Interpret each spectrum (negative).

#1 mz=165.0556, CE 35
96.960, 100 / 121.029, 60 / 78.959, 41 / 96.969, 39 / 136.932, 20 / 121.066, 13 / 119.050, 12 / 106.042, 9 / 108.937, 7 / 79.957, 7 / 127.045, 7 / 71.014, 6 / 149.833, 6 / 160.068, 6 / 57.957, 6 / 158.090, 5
The ion is C9H9O3-. Much of the strong signal is not assigned to this ion. The spectrum may be mixed. tR 409 s.

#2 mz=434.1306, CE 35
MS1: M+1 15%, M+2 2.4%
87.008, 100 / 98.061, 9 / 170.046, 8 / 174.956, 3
Ion formula probably C17H24NO12-. tR 409 s.
Fragment ions: 87.008 C3H3O3- | 98.061 C5H8NO- | 170.046 C7H8NO4-
Possible structures for C17H25NO12 [M-H]- (probability): CC(=O)NC1C(O)CC(O)(C(=O)O)OC1C(OC(C)=O)C(COC(C)=O)OC(C)=O 33% | not listed 67%

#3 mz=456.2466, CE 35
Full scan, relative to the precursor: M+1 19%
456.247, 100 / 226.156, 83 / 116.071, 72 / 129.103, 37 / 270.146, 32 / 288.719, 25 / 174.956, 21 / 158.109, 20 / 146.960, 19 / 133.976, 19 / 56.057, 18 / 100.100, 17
Likely formula C20H35N5O7 ([M-H]-, ion C20H34N5O7-). A better scan would help confirm this. tR 410 s.
Fragment ions: 116.071 C5H10NO2- | 129.103 C6H13N2O- | 158.109 C12H14-• | 226.156 C11H20N3O2- | 270.146 C12H20N3O4- | 456.247 precursor

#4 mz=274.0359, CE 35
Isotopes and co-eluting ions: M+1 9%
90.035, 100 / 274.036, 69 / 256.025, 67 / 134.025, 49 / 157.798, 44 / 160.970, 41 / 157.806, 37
Likely formula C13H9NO6 ([M-H]-, ion C13H8NO6-). Likely class: Benzene and substituted derivatives. A better scan would help confirm this. tR 409 s.
Fragment ions: 90.035 C6H4N- | 134.025 C7H4NO2- | 274.036 precursor
Possible structures for C13H9NO6 [M-H]- (probability): 2-hydroxy-4-[(6-oxopyran-3-carbonyl)amino]benzoic acid, O=C(Nc1ccc(C(=O)O)c(O)c1)c1ccc(=O)oc1 37% | 4-hydroxy-3-[(6-oxopyran-3-carbonyl)amino]benzoic acid, O=C(O)c1ccc(O)c(NC(=O)c2ccc(=O)oc2)c1 8% | 2-hydroxy-3-[(6-oxopyran-3-carbonyl)amino]benzoic acid, O=C(Nc1cccc(C(=O)O)c1O)c1ccc(=O)oc1 4% | 2-hydroxy-5-[(6-oxopyran-3-carbonyl)amino]benzoic acid, O=C(Nc1ccc(O)c(C(=O)O)c1)c1ccc(=O)oc1 4% | not listed 47%

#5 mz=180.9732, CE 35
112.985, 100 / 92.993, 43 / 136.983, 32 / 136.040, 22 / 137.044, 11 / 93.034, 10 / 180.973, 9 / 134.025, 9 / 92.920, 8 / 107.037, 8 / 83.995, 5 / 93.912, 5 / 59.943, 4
[M-H+HCOONa]- of C2HF3O2, probably Trifluoroacetic acid, O=C(O)C(F)(F)F. This ion alone may not settle the call. The spectrum may be mixed. tR 409 s.
Fragment ions: 112.985 C2F3O2- | 136.983 C2HF3NaO2- | 180.973 precursor

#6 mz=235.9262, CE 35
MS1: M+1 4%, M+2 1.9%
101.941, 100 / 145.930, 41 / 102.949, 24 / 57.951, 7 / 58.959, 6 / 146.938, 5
Reads as inorganic or metal-containing ion. tR 408 s.

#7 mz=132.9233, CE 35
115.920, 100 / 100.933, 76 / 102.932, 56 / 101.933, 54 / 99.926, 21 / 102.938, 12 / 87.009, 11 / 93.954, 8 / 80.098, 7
Reads as inorganic or metal-containing ion. tR 407 s.

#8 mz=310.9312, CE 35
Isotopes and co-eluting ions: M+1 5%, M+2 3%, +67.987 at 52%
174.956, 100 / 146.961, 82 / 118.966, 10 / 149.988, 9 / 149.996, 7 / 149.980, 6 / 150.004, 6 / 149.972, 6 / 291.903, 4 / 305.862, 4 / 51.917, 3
Reads as inorganic or metal-containing ion. tR 409 s.

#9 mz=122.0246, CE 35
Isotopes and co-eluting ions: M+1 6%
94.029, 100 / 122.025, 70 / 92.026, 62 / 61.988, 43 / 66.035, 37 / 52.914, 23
Ion formula probably C6H4NO2-. tR 407 s.
Fragment ions: 66.035 C4H4N- | 94.029 C5H4NO- | 122.025 precursor

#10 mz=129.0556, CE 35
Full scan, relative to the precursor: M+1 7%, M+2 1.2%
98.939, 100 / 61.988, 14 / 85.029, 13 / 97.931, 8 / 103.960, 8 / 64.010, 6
Ion formula probably C6H9O3-. A better scan would help confirm this. Much of the strong signal is not assigned to this ion. tR 410 s.

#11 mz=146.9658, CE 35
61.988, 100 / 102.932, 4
Reads as inorganic or metal-containing ion. A better scan would help confirm this. The spectrum may be mixed. tR 407 s.

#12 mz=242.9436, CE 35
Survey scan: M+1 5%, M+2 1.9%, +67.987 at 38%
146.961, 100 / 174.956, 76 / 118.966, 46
Reads as inorganic or metal-containing ion. A better scan would help confirm this. tR 408 s.

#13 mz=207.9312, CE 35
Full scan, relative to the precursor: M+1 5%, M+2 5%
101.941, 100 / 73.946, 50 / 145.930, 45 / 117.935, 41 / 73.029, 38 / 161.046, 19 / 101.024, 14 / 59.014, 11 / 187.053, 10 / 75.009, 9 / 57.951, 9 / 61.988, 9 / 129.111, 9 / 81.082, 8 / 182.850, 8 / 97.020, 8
Reads as inorganic or metal-containing ion. tR 409 s.

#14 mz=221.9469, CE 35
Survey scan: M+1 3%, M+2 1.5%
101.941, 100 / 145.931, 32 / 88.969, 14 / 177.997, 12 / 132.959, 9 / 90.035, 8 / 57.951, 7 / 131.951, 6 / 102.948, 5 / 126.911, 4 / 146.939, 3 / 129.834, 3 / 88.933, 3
Reads as inorganic or metal-containing ion. tR 410 s.

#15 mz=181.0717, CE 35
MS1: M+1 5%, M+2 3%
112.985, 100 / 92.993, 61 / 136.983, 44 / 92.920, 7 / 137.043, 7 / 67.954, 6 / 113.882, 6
Ion formula probably C6H13O6-. Much of the strong signal is not assigned to this ion. tR 410 s.

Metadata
Organism: Homo sapiens
MS platform: Thermo Fusion Tribrid Orbitrap
Study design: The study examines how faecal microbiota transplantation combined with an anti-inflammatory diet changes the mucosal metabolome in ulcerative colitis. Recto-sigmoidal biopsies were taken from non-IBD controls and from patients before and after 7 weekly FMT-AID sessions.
Clinical group: ulcerative colitis
Treatment: before FMT-AID
Material: colon biopsy
Sample metadata: factor: Pre-FMT; sample source: Biopsy
Title: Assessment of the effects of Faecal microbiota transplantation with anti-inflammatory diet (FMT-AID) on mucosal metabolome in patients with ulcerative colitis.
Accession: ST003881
